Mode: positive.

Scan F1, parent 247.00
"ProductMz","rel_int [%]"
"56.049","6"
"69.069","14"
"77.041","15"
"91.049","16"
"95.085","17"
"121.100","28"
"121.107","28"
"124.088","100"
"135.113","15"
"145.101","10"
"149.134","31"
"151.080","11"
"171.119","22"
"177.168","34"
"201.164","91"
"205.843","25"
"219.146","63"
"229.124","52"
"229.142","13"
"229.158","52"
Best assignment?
Reads as inorganic or metal-containing ion. This scan alone may not settle the call. Estimated probability 0.78. Retention time: 13.5 min.

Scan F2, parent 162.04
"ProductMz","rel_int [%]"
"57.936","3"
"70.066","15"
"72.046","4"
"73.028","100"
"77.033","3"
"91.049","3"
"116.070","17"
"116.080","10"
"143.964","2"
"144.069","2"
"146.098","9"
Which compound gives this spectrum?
Formula: undetermined. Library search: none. Retention time: 13.5 min.

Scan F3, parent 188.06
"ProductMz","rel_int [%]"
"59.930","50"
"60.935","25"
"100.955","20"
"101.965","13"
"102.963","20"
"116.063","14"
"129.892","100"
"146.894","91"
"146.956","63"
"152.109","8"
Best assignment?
Reads as inorganic or metal-containing ion. Estimated probability 0.80. Retention time: 13.5 min.

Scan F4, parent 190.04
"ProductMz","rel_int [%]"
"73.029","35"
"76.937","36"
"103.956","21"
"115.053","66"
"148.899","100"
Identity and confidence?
Reads as inorganic or metal-containing ion. This scan alone may not settle the call. Estimated probability 0.78. Retention time: 13.5 min.

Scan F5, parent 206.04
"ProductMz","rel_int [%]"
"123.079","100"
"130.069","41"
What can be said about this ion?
Reads as inorganic or metal-containing ion. This scan alone may not settle the call. Estimated probability 0.78. Retention time: 13.5 min.

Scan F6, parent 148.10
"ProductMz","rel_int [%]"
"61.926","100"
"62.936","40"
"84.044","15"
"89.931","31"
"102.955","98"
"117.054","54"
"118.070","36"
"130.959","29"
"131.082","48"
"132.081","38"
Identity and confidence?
Reads as inorganic or metal-containing ion. This scan alone may not settle the call. Estimated probability 0.78. Retention time: 13.5 min.

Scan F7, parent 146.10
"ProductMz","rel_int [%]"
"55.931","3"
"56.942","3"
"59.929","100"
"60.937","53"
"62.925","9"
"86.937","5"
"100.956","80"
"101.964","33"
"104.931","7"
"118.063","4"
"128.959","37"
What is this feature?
Reads as inorganic or metal-containing ion. Estimated probability 0.80. Retention time: 13.5 min.

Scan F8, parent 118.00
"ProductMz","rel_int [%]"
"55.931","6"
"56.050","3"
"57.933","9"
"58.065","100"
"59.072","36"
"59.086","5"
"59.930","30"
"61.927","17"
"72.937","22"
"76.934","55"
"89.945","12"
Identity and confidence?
Reads as inorganic or metal-containing ion. This scan alone may not settle the call. Estimated probability 0.78. Retention time: 13.5 min.

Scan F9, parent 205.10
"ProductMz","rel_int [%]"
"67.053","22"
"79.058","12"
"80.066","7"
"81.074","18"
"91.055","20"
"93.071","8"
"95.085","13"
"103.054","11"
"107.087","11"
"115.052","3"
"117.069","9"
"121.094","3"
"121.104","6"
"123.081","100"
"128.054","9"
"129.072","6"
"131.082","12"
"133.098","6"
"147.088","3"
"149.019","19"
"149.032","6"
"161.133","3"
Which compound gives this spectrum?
Formula: undetermined. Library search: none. Retention time: 13.5 min.

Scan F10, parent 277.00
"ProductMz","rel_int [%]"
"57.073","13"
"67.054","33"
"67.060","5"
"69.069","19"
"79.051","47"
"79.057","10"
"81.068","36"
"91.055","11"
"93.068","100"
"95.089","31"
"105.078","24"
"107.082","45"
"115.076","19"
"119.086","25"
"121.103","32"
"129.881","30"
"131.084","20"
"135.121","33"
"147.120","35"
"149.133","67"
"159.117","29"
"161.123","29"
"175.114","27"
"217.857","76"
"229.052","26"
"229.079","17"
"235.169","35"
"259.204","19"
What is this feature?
Formula: undetermined. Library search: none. Retention time: 13.5 min.

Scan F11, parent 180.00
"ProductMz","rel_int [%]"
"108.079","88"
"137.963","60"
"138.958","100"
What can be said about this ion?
Reads as inorganic or metal-containing ion. This scan alone may not settle the call. Estimated probability 0.78. Retention time: 13.5 min.

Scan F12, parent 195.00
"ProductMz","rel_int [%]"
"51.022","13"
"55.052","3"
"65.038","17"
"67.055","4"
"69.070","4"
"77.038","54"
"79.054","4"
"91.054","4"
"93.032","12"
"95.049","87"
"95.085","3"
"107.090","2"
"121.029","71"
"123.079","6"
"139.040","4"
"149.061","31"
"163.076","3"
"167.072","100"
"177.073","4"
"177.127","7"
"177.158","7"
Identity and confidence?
Formula: undetermined. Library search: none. Retention time: 13.5 min.

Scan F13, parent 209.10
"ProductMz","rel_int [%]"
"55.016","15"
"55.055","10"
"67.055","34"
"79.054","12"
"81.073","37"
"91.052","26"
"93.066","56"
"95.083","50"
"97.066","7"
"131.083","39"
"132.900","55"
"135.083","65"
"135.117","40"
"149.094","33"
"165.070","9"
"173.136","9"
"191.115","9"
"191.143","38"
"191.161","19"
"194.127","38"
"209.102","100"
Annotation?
Reads as inorganic or metal-containing ion. This scan alone may not settle the call. Estimated probability 0.78. Retention time: 13.5 min.

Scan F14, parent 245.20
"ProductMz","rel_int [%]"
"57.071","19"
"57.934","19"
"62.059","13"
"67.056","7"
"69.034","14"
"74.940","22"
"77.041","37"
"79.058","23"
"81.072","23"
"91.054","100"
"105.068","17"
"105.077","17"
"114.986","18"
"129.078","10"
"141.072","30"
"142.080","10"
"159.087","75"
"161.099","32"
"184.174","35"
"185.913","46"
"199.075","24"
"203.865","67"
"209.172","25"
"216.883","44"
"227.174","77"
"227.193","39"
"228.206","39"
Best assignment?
Reads as inorganic or metal-containing ion. This scan alone may not settle the call. Estimated probability 0.78. Retention time: 13.5 min.

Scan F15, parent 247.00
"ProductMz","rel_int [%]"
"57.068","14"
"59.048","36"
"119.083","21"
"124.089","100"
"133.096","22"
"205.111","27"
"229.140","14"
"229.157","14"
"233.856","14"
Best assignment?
Reads as inorganic or metal-containing ion. This scan alone may not settle the call. Estimated probability 0.78. Retention time: 13.5 min.

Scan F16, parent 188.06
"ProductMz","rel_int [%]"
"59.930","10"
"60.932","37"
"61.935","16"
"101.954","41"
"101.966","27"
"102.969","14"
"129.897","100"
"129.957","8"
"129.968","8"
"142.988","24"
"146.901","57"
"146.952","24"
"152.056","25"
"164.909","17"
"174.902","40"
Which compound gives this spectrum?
Reads as inorganic or metal-containing ion. Estimated probability 0.80. Retention time: 13.5 min.

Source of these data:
Species: Mus musculus
Instrument: ABI Sciex 5600 TripleTOF
Preparation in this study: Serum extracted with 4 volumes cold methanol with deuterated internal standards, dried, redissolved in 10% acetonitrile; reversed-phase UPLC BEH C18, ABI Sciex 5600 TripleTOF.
Genotype: wild type
Material: serum
Treatment: PCB126
This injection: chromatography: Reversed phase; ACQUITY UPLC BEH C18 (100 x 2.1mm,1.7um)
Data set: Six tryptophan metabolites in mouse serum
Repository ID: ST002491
